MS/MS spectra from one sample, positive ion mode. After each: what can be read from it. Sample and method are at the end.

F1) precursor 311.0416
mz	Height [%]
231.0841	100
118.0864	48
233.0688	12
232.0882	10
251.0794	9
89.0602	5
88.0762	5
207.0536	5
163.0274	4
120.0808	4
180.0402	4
Mass differences fit SO3 to 231.0841. By mass alone: 89.0602 C4H9O2+, 88.0762 C4H10NO+. Formula: undetermined. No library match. Elutes at 34 s.

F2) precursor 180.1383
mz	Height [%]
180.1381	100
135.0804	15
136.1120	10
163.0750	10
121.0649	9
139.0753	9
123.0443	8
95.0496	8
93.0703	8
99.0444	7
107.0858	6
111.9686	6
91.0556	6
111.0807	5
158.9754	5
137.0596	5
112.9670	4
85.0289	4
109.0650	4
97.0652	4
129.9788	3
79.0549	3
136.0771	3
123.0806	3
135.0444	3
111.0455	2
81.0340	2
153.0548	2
Ion formula probably C11H18NO+. Elutes at 38 s.

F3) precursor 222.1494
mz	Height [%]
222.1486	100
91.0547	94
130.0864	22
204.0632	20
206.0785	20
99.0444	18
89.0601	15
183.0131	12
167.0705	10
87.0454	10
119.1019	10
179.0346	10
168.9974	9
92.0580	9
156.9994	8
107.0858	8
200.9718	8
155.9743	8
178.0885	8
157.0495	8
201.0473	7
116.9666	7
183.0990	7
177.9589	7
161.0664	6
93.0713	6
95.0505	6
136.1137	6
Ion formula probably C13H20NO2+. Confidence 0.60. Elutes at 55 s.
Assigned peaks: 91.0547: C7H7+; 99.0444: C5H7O2+; 107.0858: C8H11+; 130.0864: C6H12NO2+; 222.1486: C13H20NO2+ (precursor)

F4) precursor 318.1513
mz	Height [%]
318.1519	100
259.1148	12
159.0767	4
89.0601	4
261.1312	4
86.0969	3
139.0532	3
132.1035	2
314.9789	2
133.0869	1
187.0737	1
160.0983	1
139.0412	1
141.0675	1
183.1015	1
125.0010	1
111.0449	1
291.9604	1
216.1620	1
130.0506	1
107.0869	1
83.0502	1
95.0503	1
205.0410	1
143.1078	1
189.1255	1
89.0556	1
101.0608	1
By mass alone: 89.0601 C4H9O2+, 86.0969 C5H12N+. Commonly read as 89.0601 (polyethylene glycol unit), 86.0969 (leucine or isoleucine immonium), though other structures fit. Formula: undetermined. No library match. Elutes at 60 s.

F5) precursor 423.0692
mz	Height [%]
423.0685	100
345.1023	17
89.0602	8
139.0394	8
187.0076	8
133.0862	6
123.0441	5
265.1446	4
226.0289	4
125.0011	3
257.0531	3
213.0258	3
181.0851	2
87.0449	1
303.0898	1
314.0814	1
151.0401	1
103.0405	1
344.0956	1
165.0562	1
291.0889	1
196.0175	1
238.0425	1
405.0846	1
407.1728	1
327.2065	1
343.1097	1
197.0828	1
By mass alone: 139.0394 C7H7O3+, 123.0441 C7H7O2+, 89.0602 C4H9O2+. Commonly read as 89.0602 (polyethylene glycol unit), though other structures fit. Formula: undetermined. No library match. Elutes at 71 s.

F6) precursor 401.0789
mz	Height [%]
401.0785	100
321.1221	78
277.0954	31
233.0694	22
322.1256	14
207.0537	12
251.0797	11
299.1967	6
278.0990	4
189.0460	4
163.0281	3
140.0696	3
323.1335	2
Mass differences fit SO3 to 321.1221. Formula: undetermined. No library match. Elutes at 72 s.

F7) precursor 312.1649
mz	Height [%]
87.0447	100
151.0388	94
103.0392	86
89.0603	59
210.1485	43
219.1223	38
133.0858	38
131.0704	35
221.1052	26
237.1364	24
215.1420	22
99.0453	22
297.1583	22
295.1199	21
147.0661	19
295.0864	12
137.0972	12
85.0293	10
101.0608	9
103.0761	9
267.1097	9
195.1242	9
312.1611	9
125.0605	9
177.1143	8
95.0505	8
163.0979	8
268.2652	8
By mass alone: 163.0979 C8H11N4+, 131.0704 C6H11O3+, 103.0392 C4H7O3+, 89.0603 C4H9O2+, 87.0447 C4H7O2+. Commonly read as 89.0603 (polyethylene glycol unit), though other structures fit. Formula: undetermined. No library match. Elutes at 73 s.

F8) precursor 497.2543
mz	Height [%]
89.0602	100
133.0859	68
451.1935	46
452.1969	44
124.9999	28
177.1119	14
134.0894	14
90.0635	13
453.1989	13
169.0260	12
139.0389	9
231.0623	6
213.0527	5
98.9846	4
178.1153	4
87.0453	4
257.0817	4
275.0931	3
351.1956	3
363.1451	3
Mass differences fit C2H7N to 452.1969. By mass alone: 139.0389 C7H7O3+, 89.0602 C4H9O2+. Commonly read as 89.0602 (polyethylene glycol unit), though other structures fit. Formula: undetermined. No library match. Elutes at 87 s.

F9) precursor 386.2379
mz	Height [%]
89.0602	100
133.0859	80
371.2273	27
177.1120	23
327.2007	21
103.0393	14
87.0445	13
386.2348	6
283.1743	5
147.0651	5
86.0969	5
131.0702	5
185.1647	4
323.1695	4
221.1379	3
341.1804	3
C16H36NO9+; most likely C16H32O9 as [M+NH4]+. No structure assigned. A better scan would help confirm this. Confidence 0.89. Elutes at 110 s.
Assigned peaks: 87.0445: C4H7O2+; 89.0602: C4H9O2+; 103.0393: C4H7O3+; 131.0702: C6H11O3+; 147.0651: C6H11O4+; 283.1743: C12H27O7+; 323.1695: C14H27O8+; 327.2007: C14H31O8+; 386.2348: C16H36NO9+ (precursor)
Ranked candidates for C16H32O9 [M+NH4]+: CCOC(=O)COCCOCCOCCOCCOCCOCCO, p=0.11; something else, p=0.89

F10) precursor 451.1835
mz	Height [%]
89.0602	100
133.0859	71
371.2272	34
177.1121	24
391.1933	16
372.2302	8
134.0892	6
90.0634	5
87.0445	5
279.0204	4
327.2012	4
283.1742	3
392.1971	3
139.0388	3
[M+H]+ of C16H34O12S; best candidate, uncertain: O=S(=O)(O)OCCOCCOCCOCCOCCOCCOCCOCCO. Likely class: Organic sulfuric acids and derivatives. Confidence 0.51. Elutes at 113 s.
Assigned peaks: 87.0445: C4H7O2+; 89.0602: C4H9O2+; 371.2272: C16H35O9+
Ranked candidates for C16H34O12S [M+H]+: O=S(=O)(O)OCCOCCOCCOCCOCCOCCOCCOCCO, p=0.51; something else, p=0.49

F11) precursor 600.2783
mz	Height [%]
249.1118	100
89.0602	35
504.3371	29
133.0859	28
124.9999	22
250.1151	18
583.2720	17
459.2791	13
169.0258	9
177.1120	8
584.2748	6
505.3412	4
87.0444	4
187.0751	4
By mass alone: 89.0602 C4H9O2+. Commonly read as 89.0602 (polyethylene glycol unit), though other structures fit. Formula: undetermined. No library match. Elutes at 126 s.

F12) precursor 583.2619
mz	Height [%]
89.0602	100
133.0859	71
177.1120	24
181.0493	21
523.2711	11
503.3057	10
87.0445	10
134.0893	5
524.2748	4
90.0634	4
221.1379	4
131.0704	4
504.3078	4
[M+H]+ of C22H46O15S; best candidate, uncertain: O=S(=O)(O)OCCOCCOCCOCCOCCOCCOCCOCCOCCOCCOCCO. Likely class: Organic sulfuric acids and derivatives. Confidence 0.50. Elutes at 135 s.
Assigned peaks: 87.0445: C4H7O2+; 89.0602: C4H9O2+; 181.0493: C9H9O4+; 221.1379: C10H21O5+; 503.3057: C22H47O12+
Ranked candidates for C22H46O15S [M+H]+: O=S(=O)(O)OCCOCCOCCOCCOCCOCCOCCOCCOCCOCCOCCO, p=0.50; something else, p=0.50

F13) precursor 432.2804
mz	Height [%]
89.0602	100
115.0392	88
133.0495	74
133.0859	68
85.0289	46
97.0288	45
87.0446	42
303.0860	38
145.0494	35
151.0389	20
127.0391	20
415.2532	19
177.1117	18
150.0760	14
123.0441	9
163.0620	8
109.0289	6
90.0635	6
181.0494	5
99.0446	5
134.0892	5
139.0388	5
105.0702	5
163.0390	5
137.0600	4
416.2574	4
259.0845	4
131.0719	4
[M+NH4]+ of C18H38O10; best candidate, uncertain: Nonaethylene glycol, OCCOCCOCCOCCOCCOCCOCCOCCOCCO. Likely class: Organooxygen compounds. Confidence 0.69. Elutes at 135 s.
Assigned peaks: 85.0289: C4H5O2+; 87.0446: C4H7O2+; 89.0602: C4H9O2+; 97.0288: C5H5O2+; 99.0446: C5H7O2+; 105.0702: C8H9+; 109.0289: C6H5O2+; 115.0392: C5H7O3+; 123.0441: C7H7O2+; 127.0391: C6H7O3+; 133.0495: C5H9O4+; 137.0600: C8H9O2+; 139.0388: C7H7O3+; 145.0494: C6H9O4+; 150.0760: C5H12NO4+; 151.0389: C8H7O3+; 163.0390: C9H7O3+; 181.0494: C9H9O4+; 415.2532: C18H39O10+
Ranked candidates for C18H38O10 [M+NH4]+: Nonaethylene glycol, OCCOCCOCCOCCOCCOCCOCCOCCOCCO, p=0.69; something else, p=0.31

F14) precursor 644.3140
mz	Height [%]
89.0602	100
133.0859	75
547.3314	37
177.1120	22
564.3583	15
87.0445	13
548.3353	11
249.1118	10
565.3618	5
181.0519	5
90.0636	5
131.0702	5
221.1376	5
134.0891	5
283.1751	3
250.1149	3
[M+NH4]+ of C24H50O16S; best candidate, uncertain: O=S(=O)(O)OCCOCCOCCOCCOCCOCCOCCOCCOCCOCCOCCOCCO. Confidence 0.63. Elutes at 140 s.
Assigned peaks: 87.0445: C4H7O2+; 89.0602: C4H9O2+; 131.0702: C6H11O3+; 221.1376: C10H21O5+; 249.1118: C14H17O4+; 547.3314: C24H51O13+
Ranked candidates for C24H50O16S [M+NH4]+: O=S(=O)(O)OCCOCCOCCOCCOCCOCCOCCOCCOCCOCCOCCOCCO, p=0.63; something else, p=0.37

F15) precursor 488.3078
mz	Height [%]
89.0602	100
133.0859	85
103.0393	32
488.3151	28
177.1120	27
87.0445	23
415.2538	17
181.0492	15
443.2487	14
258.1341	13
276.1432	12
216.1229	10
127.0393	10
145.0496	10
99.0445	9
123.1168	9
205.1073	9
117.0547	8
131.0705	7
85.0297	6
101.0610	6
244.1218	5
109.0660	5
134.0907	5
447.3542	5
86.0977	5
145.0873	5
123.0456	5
By mass alone: 145.0496 C6H9O4+, 131.0705 C6H11O3+, 127.0393 C6H7O3+, 123.1168 C9H15+, 117.0547 C5H9O3+, 103.0393 C4H7O3+, 99.0445 C5H7O2+, 89.0602 C4H9O2+, 87.0445 C4H7O2+. Commonly read as 89.0602 (polyethylene glycol unit), though other structures fit. Ranked ion formulas (unconfirmed): C21H46NO11+ (score 0.13, explains 90%). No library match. Elutes at 148 s.

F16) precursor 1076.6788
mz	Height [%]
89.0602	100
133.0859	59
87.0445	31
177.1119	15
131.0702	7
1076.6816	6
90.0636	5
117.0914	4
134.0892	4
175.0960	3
Ion formula probably C48H102NO24+. Likely class: Organooxygen compounds. Confidence 0.68. Elutes at 181 s.
Assigned peaks: 87.0445: C4H7O2+; 89.0602: C4H9O2+; 131.0702: C6H11O3+; 1076.6816: C48H102NO24+ (precursor)
Ranked candidates for C48H98O24 [M+NH4]+: OCCOCCOCCOCCOCCOCCOCCOCCOCCOCCOCCOCCCCOCCOCCOCCOCCOCCOCCOCCOCCOCCOCCOCCO, p=0.15; CCC(COCCOCCOCCOCCOCCOCCOCCO)(COCCOCCOCCOCCOCCOCCOCCO)COCCOCCOCCOCCOCCOCCOCCO (in silico), p=0.06; something else, p=0.79

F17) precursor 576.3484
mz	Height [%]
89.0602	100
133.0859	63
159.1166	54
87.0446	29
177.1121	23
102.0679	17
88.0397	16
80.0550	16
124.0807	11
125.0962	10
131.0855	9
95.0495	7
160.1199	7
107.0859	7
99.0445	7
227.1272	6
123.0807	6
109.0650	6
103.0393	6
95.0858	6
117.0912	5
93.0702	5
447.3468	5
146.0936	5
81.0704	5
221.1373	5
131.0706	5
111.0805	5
By mass alone: 159.1166 C12H15+, 131.0855 C10H11+, 125.0962 C8H13O+, 123.0807 C8H11O+, 117.0912 C6H13O2+, 109.0650 C7H9O+, 107.0859 C8H11+, 103.0393 C4H7O3+, 99.0445 C5H7O2+, 95.0858 C7H11+, 95.0495 C6H7O+, 93.0702 C7H9+, 89.0602 C4H9O2+, 88.0397 C3H6NO2+, 87.0446 C4H7O2+. Commonly read as 89.0602 (polyethylene glycol unit), though other structures fit. Formula: undetermined. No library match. Elutes at 235 s.

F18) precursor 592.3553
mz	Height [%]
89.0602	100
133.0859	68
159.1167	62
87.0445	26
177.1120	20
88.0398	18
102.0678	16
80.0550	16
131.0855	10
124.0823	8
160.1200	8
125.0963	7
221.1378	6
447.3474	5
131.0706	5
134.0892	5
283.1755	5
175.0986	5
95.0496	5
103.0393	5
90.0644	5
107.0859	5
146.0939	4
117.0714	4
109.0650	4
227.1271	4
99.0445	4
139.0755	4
By mass alone: 159.1167 C12H15+, 131.0855 C10H11+, 131.0706 C6H11O3+, 125.0963 C8H13O+, 95.0496 C6H7O+, 89.0602 C4H9O2+, 88.0398 C3H6NO2+, 87.0445 C4H7O2+. Commonly read as 89.0602 (polyethylene glycol unit), though other structures fit. Formula: undetermined. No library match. Elutes at 237 s.

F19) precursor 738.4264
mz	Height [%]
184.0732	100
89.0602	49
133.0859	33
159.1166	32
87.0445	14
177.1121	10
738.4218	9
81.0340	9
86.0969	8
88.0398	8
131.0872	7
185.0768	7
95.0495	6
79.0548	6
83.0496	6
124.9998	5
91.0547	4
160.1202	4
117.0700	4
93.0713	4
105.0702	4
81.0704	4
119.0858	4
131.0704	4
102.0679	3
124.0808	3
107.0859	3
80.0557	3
By mass alone: 159.1166 C12H15+, 95.0495 C6H7O+, 89.0602 C4H9O2+, 88.0398 C3H6NO2+, 87.0445 C4H7O2+, 86.0969 C5H12N+, 83.0496 C5H7O+, 81.0340 C5H5O+, 79.0548 C6H7+. Commonly read as 89.0602 (polyethylene glycol unit), though other structures fit. Formula: undetermined. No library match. Elutes at 240 s.

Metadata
Source given for the study: drinking fountain
Instrument: Q Exactive
Preparation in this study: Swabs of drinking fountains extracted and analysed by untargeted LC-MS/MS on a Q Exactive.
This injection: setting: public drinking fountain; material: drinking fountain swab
Project: Wide MS Course Human Habitat Group 5
